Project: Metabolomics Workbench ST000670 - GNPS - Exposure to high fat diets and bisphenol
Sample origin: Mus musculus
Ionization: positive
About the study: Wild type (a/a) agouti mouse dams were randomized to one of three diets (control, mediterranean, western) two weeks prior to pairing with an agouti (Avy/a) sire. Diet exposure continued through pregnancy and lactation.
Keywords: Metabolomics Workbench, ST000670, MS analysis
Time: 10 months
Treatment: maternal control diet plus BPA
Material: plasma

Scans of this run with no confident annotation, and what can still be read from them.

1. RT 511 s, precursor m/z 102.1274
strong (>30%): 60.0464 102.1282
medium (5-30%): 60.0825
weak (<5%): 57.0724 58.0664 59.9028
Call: Best ion formula, uncertain: C6H16N+.

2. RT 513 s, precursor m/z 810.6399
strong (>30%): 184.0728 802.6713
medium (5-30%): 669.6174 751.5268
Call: Best ion formula, uncertain: C47H89NO7P+. Class: Glycerophospholipids. Confidence 0.85.
Annotated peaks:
- 669.6174: C45H81O3+ loss of C2H8NO4P
- 184.0728: C5H15NO4P+

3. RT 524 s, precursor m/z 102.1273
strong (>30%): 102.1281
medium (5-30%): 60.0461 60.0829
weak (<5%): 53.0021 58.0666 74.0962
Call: Best ion formula, uncertain: C6H16N+.

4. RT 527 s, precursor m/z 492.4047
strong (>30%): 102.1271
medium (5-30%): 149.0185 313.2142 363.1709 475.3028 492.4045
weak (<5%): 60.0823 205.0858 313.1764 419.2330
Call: Best ion formula, uncertain: C30H54NO4+. A better scan would help confirm this. Confidence 0.78.
Annotated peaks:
- 492.4045: precursor
- 205.0858: C12H13O3+
- 102.1271: C6H16N+

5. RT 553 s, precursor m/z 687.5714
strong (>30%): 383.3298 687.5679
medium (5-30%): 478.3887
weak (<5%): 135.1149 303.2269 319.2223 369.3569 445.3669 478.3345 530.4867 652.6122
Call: Best ion formula, uncertain: C47H75O3+. This ion alone may not settle the call. Confidence 0.72.
Annotated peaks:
- 687.5679: precursor
- 445.3669: C29H49O3+
- 383.3298: C27H43O+

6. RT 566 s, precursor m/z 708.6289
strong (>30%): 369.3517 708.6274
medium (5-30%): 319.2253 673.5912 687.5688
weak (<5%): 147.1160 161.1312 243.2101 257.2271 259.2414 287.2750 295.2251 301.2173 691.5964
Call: Tentatively CCCc1oc(CCCCCCCCCCC(=O)OC2CCC3(C)C(=CCC4C3CCC3(C)C(C(C)CCCC(C)C)CCC43)C2)c(C)c1C or a related isomer (C47H78O3, [M+NH4]+). Class: Steroids and steroid derivatives. Confidence 0.52.
Annotated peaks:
- 708.6274: precursor
- 673.5912: C47H77O2+ loss of H2O + NH3
- 369.3517: C27H45+
- 319.2253: C20H31O3+

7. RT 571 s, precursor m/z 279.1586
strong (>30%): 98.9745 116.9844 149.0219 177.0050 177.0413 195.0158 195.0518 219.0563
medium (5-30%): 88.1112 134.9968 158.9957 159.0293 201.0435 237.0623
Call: Likely formula C16H22O4 ([M+H]+, ion C16H23O4+). Much of the strong signal is not assigned to this ion.

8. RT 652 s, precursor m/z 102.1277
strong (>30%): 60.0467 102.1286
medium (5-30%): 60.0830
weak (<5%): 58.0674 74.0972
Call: Best ion formula, uncertain: C6H16N+. May be an in-source fragment.
